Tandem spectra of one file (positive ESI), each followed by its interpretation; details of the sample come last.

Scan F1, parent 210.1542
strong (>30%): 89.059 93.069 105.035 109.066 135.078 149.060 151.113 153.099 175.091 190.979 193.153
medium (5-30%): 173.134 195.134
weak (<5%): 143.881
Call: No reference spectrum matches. Formula: undetermined. RT = 211 s

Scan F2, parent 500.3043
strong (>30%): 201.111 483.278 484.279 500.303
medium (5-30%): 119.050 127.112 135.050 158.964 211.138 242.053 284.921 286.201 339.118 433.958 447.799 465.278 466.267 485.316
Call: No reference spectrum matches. Formula: undetermined. Precursor loses NH3 to 483.278. RT = 217 s

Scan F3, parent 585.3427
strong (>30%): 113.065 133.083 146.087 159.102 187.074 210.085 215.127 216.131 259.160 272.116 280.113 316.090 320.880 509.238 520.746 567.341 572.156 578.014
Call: Ion formula probably C27H53O13+. Another ion of the same compound would help confirm this. Much of the strong signal is not assigned to this ion. RT = 239 s

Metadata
Sample origin: Homo sapiens
Instrument: maXis
Material: skin swab, Arm
Clinical group: healthy
Time: week 9
Treatment: personal products resumed
Method: C18 positive ESI, maXis Q-TOF
Title: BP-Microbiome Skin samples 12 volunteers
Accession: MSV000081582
